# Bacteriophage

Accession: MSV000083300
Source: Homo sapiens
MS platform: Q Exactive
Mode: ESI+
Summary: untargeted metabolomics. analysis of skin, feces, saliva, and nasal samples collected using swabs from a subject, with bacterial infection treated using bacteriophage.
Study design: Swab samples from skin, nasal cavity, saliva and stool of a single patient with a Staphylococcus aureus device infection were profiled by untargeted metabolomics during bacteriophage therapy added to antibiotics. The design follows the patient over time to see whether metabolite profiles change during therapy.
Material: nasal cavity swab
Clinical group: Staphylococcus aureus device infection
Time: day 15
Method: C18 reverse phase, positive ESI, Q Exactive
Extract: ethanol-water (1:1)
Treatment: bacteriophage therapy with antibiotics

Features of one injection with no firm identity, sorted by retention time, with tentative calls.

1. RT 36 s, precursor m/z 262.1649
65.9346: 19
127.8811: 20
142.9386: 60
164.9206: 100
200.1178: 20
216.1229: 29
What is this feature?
Ion formula probably C12H24NO5+. A better scan would help confirm this.

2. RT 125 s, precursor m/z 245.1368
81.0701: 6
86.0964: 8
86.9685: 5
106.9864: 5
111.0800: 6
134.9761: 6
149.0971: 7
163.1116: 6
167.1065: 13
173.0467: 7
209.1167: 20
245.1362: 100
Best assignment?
Neutral losses: 2 H2O to 209.1167. Small ions: 111.0800 C7H11O+, 86.0964 C5H12N+, 81.0701 C6H9+. No confident formula. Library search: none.

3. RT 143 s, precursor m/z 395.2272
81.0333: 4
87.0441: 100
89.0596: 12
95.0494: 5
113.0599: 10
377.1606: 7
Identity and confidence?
C18H35O9+; most likely C18H34O9 as [M+H]+. No structure assigned.
Chance of each structure for C18H34O9 [M+H]+: C=COCCOCCOCCOCCOCCOCCOCCOC(C)=O: 0.17; C=COCCOCCOCCOCCOCCOCCOCCC(=O)OC: 0.05; C#COCCOCCOCCOCCOCCOCCOCCOCCO: 0.04; CC(=O)OCCOCCOCCOCCOCCOCC1COC(C)(C)O1 (in silico): 0.03; none of these: 0.71
Peak formulas, by exact mass: 81.0333 C5H5O+; 87.0441 C4H7O2+; 89.0596 C4H9O2+; 95.0494 C6H7O+; 113.0599 C6H9O2+

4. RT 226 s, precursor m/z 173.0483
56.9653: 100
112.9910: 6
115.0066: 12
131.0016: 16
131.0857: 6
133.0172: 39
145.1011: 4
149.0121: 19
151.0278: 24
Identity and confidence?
Probably not a sample metabolite as such: calcium adduct ion, CaC6H13O3+.

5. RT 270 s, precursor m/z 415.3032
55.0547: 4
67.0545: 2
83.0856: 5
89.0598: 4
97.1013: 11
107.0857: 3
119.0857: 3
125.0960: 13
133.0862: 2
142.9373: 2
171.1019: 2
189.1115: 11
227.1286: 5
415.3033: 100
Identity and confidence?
Small ions: 171.1019 C9H15O3+, 133.0862 C6H13O3+, 125.0960 C8H13O+, 119.0857 C9H11+, 107.0857 C8H11+, 97.1013 C7H13+, 89.0598 C4H9O2+, 83.0856 C6H11+, 67.0545 C5H7+, 55.0547 C4H7+. No confident formula. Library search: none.

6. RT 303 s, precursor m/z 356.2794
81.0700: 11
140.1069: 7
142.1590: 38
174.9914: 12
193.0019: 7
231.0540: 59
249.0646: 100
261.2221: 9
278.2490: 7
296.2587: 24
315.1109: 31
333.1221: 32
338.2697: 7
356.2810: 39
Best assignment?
Ion formula C20H38NO4+; adduct and structure open. Some main peaks are unassigned, so the spectrum may be mixed.

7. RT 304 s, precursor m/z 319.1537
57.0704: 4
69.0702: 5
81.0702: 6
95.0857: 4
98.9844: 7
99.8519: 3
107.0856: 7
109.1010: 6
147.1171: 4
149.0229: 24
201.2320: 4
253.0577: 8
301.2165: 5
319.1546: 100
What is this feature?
Ion formula probably C18H23O5+.
Peak formulas, by exact mass: 57.0704 C4H9+; 69.0702 C5H9+; 81.0702 C6H9+; 95.0857 C7H11+; 107.0856 C8H11+; 109.1010 C8H13+; 147.1171 C11H15+ loss of C7H8O5; 149.0229 C8H5O3+ loss of C10H18O2; 319.1546 C18H23O5+ precursor

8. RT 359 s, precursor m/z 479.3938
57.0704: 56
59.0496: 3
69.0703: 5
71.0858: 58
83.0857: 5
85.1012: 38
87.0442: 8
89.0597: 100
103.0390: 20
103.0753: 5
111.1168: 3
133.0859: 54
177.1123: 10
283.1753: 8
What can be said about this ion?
Tentatively 3,6,9,12,15,18-Hexaoxadotriacontan-1-ol, CCCCCCCCCCCCCCOCCOCCOCCOCCOCCOCCO or a related isomer (C26H54O7, [M+H]+). Likely class: Organooxygen compounds.
Chance of each structure for C26H54O7 [M+H]+: 3,6,9,12,15,18-Hexaoxadotriacontan-1-ol, CCCCCCCCCCCCCCOCCOCCOCCOCCOCCOCCO: 0.66; none of these: 0.34
Peak formulas, by exact mass: 57.0704 C4H9+; 69.0703 C5H9+; 71.0858 C5H11+; 83.0857 C6H11+; 85.1012 C6H13+; 87.0442 C4H7O2+; 103.0390 C4H7O3+; 103.0753 C5H11O2+; 283.1753 C12H27O7+ loss of C14H28

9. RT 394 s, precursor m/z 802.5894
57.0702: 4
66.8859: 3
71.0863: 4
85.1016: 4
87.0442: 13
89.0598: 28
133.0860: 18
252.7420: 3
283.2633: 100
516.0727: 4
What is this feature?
[M+NH4]+ of C40H80O14; probably CCCCCCCCCCCCCCCC(=O)OCCOCCOCCOCCOCCOCCOCCOCCOCCOCCOCCOCCO or a near isomer. Likely class: Fatty Acyls.
Chance of each structure for C40H80O14 [M+NH4]+: CCCCCCCCCCCCCCCC(=O)OCCOCCOCCOCCOCCOCCOCCOCCOCCOCCOCCOCCO: 0.71; none of these: 0.29
Peak formulas, by exact mass: 87.0442 C4H7O2+; 89.0598 C4H9O2+; 133.0860 C6H13O3+; 283.2633 C18H35O2+

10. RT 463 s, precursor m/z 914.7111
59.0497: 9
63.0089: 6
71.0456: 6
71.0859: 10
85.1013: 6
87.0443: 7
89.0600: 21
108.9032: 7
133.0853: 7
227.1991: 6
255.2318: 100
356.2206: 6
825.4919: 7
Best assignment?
Small ions: 89.0600 C4H9O2+, 87.0443 C4H7O2+, 85.1013 C6H13+, 71.0859 C5H11+. No confident formula. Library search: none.
